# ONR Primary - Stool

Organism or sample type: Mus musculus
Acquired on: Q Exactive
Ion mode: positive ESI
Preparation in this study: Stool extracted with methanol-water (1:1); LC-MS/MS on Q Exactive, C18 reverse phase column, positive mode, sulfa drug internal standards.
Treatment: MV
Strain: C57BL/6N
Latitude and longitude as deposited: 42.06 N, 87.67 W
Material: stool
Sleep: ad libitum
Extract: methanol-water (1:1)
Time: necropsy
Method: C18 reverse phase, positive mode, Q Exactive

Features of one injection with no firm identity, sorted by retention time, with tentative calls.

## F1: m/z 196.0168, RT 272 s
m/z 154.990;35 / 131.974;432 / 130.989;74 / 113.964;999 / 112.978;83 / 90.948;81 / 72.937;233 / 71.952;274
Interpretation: Reads as inorganic or metal-containing ion. Estimated probability 0.80.

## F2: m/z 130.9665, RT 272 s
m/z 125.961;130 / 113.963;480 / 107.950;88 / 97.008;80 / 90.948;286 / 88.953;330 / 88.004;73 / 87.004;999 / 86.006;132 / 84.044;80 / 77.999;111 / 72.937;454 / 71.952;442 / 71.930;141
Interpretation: Reads as inorganic or metal-containing ion. Estimated probability 0.80.

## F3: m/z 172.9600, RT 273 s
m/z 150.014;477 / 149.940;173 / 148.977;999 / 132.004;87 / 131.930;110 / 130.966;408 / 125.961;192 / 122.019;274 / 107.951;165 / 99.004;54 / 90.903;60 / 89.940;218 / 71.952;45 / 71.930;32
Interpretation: Reads as inorganic or metal-containing ion. Estimated probability 0.80.

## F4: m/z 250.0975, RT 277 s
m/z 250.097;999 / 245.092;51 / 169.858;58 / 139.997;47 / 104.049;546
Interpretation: Best ion formula, uncertain: C15H12N3O+. Estimated probability 0.83.
Assigned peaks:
104.049: C7H6N+
250.097: C15H12N3O+ (precursor)
Possible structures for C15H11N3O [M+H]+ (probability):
5,6-diphenyl-2H-1,2,4-triazin-3-one, Oc1nnc(-c2ccccc2)c(-c2ccccc2)n1 (0.37)
none of these (0.63)

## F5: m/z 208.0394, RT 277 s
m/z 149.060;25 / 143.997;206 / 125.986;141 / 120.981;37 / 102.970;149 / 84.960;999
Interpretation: Probably not a sample metabolite as such: calcium adduct ion, CaC7H10N3O2+. Estimated probability 0.80.

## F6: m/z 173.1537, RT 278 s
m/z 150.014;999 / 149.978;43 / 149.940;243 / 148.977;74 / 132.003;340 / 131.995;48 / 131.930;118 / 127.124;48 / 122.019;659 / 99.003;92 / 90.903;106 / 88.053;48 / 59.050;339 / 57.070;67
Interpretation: The ion is C10H21O2+. Much of the strong signal is not assigned to this ion.

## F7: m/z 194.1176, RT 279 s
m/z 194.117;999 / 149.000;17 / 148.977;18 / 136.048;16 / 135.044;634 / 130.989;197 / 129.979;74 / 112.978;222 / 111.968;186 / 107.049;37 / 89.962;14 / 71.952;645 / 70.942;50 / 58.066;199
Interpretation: C11H16NO2+; most likely C11H16NO2 as [M]+. No structure assigned.

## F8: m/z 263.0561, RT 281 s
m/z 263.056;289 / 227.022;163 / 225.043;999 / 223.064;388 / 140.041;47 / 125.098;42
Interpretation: Reads as siloxane background ion. Estimated probability 0.95.

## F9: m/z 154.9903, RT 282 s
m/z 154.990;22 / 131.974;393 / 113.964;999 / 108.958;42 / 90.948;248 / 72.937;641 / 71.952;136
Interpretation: Reads as inorganic or metal-containing ion. Estimated probability 0.80.

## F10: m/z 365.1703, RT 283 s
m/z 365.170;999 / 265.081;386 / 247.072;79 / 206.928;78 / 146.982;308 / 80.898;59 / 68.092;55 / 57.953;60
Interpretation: [M+Na]+ of C14H31O7P; best candidate, uncertain: bis(2-butoxyethyl) 2-hydroxyethyl phosphate, CCCCOCCOP(=O)(OCCO)OCCOCCCC. This scan alone may not settle the call. Estimated probability 0.55.
Assigned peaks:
146.982: C2H5NaO4P+
265.081: C8H19NaO6P+
365.170: C14H31NaO7P+ (precursor)
Possible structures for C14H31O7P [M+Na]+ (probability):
bis(2-butoxyethyl) 2-hydroxyethyl phosphate, CCCCOCCOP(=O)(OCCO)OCCOCCCC (0.55)
none of these (0.45)

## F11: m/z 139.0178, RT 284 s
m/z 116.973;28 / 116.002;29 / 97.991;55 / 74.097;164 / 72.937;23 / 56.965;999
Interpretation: Reads as inorganic or metal-containing ion. Estimated probability 0.80.

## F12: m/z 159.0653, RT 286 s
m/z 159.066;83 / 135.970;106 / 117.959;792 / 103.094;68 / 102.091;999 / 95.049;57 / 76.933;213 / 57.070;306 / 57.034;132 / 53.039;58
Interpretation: Reads as inorganic or metal-containing ion. This scan alone may not settle the call. Estimated probability 0.78.

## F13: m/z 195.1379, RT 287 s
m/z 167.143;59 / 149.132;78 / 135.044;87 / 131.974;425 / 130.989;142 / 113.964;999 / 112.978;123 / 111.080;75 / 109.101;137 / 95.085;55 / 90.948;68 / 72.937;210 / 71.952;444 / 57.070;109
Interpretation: C12H19O2+; most likely C12H18O2 as [M+H]+. No structure assigned. Much of the strong signal is not assigned to this ion.

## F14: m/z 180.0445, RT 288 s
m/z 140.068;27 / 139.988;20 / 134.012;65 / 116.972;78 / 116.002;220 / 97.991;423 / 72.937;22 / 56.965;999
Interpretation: Probably not a sample metabolite as such: calcium adduct ion, CaC6H10N3O+. Estimated probability 0.94.

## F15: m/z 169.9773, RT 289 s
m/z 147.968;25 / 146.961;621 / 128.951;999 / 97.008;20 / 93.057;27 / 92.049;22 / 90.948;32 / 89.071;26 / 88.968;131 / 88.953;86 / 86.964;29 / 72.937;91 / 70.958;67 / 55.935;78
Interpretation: Reads as inorganic or metal-containing ion. Estimated probability 0.80.

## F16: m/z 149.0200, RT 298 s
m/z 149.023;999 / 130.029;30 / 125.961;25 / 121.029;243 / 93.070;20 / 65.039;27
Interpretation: No formula scored well. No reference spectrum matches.

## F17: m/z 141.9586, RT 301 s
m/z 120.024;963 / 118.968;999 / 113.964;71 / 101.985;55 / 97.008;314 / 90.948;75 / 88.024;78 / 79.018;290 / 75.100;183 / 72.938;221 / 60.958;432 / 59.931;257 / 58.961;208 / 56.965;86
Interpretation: Reads as inorganic or metal-containing ion. This scan alone may not settle the call. Estimated probability 0.78.

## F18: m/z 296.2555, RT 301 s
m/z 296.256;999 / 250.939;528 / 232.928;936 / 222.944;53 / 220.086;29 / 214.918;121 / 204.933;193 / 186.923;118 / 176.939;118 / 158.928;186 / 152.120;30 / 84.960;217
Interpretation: Reads as inorganic or metal-containing ion. Estimated probability 0.80.

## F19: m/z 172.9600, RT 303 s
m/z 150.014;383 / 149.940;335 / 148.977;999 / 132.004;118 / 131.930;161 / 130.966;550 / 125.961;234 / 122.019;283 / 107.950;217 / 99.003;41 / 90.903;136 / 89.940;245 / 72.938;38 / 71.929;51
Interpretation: Reads as inorganic or metal-containing ion. Estimated probability 0.80.

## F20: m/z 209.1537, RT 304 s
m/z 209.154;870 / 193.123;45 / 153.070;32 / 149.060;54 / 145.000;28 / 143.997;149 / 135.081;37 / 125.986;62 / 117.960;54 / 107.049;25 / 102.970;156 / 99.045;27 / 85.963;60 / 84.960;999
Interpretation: The ion is C13H21O2+. This scan alone may not settle the call. Much of the strong signal is not assigned to this ion.

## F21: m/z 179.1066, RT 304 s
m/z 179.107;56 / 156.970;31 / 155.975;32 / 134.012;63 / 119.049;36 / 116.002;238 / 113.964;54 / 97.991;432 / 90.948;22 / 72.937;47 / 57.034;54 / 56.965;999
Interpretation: The ion is C11H15O2+. This scan alone may not settle the call. Much of the strong signal is not assigned to this ion.

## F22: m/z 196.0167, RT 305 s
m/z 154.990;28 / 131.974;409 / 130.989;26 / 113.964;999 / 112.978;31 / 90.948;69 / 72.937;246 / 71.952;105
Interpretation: Reads as inorganic or metal-containing ion. Estimated probability 0.80.

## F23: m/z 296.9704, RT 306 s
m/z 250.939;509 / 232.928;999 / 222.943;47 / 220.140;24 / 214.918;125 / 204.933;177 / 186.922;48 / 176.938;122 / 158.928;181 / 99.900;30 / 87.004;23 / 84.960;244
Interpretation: Reads as inorganic or metal-containing ion. Estimated probability 0.80.

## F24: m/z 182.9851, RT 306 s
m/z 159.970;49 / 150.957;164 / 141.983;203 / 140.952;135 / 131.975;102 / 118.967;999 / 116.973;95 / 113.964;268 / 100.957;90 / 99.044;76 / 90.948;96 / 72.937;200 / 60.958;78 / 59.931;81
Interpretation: Reads as inorganic or metal-containing ion. Estimated probability 0.80.

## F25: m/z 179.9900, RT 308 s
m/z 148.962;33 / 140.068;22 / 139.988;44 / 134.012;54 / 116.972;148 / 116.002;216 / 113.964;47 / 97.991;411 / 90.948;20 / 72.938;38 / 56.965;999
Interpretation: Reads as inorganic or metal-containing ion. Estimated probability 0.80.

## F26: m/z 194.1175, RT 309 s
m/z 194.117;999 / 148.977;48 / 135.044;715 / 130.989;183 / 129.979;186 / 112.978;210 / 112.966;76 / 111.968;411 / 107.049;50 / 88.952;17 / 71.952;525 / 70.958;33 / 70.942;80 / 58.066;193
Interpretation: C11H16NO2+; most likely C11H16NO2 as [M]+. No structure assigned.

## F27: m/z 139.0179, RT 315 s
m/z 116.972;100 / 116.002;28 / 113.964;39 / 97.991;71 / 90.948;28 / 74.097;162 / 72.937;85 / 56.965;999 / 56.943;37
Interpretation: Reads as inorganic or metal-containing ion. Estimated probability 0.80.

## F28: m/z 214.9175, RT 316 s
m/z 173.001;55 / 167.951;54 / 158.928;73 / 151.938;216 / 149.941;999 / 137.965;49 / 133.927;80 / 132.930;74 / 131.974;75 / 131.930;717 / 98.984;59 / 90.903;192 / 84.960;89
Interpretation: Reads as inorganic or metal-containing ion. Estimated probability 0.80.

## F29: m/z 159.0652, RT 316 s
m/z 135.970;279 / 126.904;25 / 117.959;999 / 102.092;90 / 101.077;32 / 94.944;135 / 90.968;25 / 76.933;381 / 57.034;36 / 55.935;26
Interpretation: Reads as inorganic or metal-containing ion. Estimated probability 0.80.
